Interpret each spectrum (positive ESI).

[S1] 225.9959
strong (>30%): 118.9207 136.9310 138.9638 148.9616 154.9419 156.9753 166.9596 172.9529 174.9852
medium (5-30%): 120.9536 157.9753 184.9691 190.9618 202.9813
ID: Reads as inorganic or metal-containing ion. Confidence 0.80. Elutes at 0.2 min.

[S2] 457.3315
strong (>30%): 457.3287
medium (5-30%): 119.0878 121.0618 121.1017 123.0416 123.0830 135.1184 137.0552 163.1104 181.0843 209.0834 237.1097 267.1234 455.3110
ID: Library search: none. No formula scored well. By mass alone: 121.1017 C9H13+. Elutes at 6.9 min.

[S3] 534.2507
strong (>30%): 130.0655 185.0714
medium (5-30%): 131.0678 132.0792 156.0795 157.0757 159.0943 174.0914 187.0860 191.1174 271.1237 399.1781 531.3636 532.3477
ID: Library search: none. No formula scored well. By mass alone: 157.0757 C10H9N2+, 130.0655 C9H8N+. Elutes at 5.1 min.

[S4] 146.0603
strong (>30%): 128.0498 [C9H6N+ loss of H2O] 146.0605 [C9H8NO+ precursor]
medium (5-30%): 129.0507
weak (<5%): 77.0374 91.0568 101.0399 107.0498 119.0518 124.0170 127.0437
ID: The ion is C9H8NO+. A better scan would help confirm this. Confidence 0.95. Elutes at 3.0 min.

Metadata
Organism: Rhinoceros unicornis
Mass spectrometer: maXis
Study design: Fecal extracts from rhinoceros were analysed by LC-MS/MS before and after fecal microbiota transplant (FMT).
Extract: methanol
Method: maXis C18 UHPLC positive
Material: feces
Title: SD Zoo - Rhino FMT - Maxis
